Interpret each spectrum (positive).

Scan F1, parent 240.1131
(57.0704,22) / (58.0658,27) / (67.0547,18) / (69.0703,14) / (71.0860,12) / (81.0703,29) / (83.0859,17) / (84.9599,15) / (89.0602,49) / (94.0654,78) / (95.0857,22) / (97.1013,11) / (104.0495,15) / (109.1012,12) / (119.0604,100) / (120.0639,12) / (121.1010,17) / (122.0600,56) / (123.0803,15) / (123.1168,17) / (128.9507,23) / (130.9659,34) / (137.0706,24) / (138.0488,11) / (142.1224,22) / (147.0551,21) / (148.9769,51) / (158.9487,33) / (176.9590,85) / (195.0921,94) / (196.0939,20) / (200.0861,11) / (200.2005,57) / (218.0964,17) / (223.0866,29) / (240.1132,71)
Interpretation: Ion C14H14N3O+, likely [M+H]+ of C14H13N3O; structure open. Elutes at 32.5 min.

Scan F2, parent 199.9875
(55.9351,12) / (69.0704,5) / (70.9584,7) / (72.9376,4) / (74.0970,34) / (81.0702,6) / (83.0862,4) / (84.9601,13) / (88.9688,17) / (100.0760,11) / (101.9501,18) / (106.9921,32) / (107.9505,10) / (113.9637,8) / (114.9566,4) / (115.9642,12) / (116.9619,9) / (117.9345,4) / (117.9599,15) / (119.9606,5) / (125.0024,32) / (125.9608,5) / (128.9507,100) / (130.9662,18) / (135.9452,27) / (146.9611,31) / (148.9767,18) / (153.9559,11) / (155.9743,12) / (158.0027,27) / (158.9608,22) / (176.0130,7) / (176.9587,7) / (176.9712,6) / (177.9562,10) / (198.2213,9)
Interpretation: Likely inorganic or metal-containing ion. Elutes at 32.5 min.

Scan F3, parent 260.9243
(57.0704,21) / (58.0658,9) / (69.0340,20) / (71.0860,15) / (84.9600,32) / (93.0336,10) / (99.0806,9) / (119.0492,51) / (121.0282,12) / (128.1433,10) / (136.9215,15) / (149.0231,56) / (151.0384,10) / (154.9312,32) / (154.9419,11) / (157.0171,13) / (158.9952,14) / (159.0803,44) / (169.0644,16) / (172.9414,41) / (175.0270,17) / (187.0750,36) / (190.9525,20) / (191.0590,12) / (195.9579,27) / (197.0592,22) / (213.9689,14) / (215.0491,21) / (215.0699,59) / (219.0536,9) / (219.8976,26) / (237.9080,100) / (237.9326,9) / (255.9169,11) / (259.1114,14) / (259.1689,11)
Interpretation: Fragments with one fitting formula: 57.0704 C4H9+. Elutes at 32.5 min.

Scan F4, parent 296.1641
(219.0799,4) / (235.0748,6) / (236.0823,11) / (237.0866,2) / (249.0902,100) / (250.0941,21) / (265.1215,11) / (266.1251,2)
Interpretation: Composition C19H22NO2+; not identified further. Some main peaks are unassigned, so the spectrum may be mixed. Elutes at 32.5 min.

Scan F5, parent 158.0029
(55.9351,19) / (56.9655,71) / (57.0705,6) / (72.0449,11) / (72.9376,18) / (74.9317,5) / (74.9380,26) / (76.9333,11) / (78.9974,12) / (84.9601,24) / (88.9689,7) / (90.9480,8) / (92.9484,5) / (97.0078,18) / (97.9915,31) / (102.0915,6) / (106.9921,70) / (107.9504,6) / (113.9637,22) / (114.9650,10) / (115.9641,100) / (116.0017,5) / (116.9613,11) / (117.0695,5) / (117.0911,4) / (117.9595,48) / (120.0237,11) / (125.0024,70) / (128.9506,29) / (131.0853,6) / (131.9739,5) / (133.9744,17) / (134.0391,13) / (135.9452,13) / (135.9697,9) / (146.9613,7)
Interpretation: Likely inorganic or metal-containing ion. Elutes at 32.5 min.

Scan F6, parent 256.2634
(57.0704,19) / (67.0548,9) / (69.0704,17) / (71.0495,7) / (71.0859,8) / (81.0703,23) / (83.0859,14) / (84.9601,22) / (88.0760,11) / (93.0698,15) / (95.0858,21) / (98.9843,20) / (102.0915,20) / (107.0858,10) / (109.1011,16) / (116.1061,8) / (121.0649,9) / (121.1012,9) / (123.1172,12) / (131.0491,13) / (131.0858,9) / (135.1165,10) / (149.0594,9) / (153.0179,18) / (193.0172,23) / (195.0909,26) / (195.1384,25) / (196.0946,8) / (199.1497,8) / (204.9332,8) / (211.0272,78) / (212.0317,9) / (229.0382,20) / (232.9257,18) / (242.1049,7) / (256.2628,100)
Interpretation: Ion formula probably C16H34NO+. Elutes at 32.5 min.

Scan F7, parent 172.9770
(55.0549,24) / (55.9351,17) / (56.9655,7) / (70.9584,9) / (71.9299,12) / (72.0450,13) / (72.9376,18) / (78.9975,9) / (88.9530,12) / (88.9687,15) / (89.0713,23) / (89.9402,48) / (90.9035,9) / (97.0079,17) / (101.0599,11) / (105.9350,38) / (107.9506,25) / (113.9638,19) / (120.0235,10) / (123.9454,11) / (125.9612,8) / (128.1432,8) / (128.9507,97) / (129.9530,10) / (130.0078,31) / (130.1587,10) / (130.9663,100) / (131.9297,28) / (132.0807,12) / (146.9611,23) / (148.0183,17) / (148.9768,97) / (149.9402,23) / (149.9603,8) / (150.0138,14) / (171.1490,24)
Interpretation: Likely inorganic or metal-containing ion. Elutes at 32.5 min.

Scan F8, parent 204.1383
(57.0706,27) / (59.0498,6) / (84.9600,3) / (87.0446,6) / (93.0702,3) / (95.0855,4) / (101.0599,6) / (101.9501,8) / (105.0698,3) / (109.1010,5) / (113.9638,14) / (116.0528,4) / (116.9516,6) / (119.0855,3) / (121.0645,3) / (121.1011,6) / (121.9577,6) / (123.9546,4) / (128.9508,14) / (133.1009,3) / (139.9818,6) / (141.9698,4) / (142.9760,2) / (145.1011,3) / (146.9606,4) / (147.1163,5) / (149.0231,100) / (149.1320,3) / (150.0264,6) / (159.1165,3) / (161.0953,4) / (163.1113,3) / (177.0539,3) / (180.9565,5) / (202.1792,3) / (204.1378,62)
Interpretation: Ion formula probably C13H18NO+. The call may need more than this one scan. Some main peaks are unassigned, so the spectrum may be mixed. Elutes at 32.5 min.

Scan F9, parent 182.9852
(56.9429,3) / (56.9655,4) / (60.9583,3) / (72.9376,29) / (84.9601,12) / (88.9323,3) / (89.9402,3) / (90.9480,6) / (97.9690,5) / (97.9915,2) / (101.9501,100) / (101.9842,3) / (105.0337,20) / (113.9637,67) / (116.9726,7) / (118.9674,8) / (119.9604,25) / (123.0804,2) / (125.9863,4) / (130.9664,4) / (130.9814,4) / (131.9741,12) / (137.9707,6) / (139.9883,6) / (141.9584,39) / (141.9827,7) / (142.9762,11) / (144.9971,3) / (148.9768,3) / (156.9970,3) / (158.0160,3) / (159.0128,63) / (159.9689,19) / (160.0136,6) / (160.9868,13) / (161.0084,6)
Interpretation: Likely inorganic or metal-containing ion. Elutes at 32.5 min.

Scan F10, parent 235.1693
(57.0706,28) C4H9+ / (69.0703,8) C5H9+ / (73.0652,12) C4H9O+ / (81.0702,12) C6H9+ / (84.9601,7) / (93.0702,8) C7H9+ / (95.0858,11) C7H11+ / (96.0213,11) C5H4O2+• / (104.0707,9) / (107.0857,10) C8H11+ / (107.9601,8) / (109.1013,7) C8H13+ / (109.9587,8) / (113.9638,8) / (119.0856,10) C9H11+ / (121.1012,9) C9H13+ / (123.1169,13) C9H15+ / (131.0016,10) / (136.0523,76) C8H8O2+• / (142.1224,93) / (143.1258,7) / (149.0117,12) / (159.1167,8) C12H15+ / (171.0323,17) / (172.1694,8) / (172.9899,7) / (173.0119,8) / (173.1730,13) / (179.1065,29) C11H15O2+ / (181.0858,8) / (189.0432,16) / (193.9297,7) / (195.0872,10) / (213.0118,8) / (219.0800,7) / (235.1686,100) C15H23O2+ precursor
Interpretation: Ion C15H23O2+, likely [M+H]+ of C15H22O2; structure open. Elutes at 32.5 min.

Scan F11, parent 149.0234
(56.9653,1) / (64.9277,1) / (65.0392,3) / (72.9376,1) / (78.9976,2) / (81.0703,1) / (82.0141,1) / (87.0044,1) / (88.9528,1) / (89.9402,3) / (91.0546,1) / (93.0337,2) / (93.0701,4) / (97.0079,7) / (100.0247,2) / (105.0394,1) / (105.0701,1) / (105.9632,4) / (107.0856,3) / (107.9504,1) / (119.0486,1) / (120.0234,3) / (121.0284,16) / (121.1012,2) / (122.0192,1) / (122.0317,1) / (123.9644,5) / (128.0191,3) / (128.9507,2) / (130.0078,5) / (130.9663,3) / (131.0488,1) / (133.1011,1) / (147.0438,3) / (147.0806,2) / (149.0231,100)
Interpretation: Composition C8H5O3+; not identified further. Elutes at 32.6 min.

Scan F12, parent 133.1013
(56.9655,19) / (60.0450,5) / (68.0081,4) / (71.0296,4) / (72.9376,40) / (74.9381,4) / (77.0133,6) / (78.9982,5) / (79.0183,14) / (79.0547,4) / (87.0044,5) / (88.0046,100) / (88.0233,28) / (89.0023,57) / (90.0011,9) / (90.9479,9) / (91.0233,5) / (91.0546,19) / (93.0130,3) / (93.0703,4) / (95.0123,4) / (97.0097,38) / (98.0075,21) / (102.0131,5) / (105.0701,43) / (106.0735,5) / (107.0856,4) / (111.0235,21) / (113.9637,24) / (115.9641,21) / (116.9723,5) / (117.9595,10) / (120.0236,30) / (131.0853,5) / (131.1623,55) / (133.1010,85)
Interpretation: Ion formula probably C10H13+. Possibly formed in the source. Some main peaks are unassigned, so the spectrum may be mixed. Elutes at 32.6 min.

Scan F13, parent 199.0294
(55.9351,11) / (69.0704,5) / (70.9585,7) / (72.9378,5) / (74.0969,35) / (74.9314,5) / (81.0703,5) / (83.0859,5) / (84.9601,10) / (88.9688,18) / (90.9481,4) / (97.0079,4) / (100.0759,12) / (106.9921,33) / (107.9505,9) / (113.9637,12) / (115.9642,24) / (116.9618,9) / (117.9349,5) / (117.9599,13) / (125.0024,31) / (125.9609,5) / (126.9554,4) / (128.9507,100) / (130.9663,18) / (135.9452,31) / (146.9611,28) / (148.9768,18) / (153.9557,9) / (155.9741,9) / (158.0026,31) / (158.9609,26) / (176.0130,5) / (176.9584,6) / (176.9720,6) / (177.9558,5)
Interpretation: Losses from the precursor: C5H8 to 130.9663. Elutes at 32.6 min.

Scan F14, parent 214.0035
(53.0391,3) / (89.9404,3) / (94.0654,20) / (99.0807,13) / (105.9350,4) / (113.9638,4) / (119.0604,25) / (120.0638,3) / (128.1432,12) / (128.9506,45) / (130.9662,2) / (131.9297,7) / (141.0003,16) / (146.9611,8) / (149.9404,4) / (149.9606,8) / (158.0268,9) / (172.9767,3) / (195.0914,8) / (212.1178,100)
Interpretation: Unassigned. Elutes at 32.6 min.

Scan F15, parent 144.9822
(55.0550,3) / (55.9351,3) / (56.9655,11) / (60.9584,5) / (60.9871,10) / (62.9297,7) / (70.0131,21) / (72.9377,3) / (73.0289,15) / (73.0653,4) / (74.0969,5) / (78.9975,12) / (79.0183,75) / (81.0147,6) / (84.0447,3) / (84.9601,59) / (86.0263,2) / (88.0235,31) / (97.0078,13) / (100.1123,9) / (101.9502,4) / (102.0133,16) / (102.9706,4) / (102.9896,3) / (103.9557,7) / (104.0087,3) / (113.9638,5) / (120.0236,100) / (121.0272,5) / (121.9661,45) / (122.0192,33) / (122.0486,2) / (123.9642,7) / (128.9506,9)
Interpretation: Losses from the precursor: C2H4O2 to 84.9601. Elutes at 32.6 min.

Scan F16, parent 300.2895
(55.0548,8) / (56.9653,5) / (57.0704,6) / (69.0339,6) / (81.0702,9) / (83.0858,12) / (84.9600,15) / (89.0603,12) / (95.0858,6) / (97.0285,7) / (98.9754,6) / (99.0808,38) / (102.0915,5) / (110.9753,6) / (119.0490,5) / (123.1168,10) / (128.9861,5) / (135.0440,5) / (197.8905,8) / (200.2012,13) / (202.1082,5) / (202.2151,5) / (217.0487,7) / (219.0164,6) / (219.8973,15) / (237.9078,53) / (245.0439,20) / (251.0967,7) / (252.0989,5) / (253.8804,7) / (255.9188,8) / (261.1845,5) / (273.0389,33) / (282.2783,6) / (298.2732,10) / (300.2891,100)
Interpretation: Ion formula probably C18H38NO2+. Elutes at 32.6 min.

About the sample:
Organism: Nelumbo nucifera
Acquired on: Q Exactive
Study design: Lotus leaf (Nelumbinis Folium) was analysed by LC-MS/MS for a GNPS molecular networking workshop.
Run details: method: Q Exactive; material: leaf
Title: Workshop molecular network
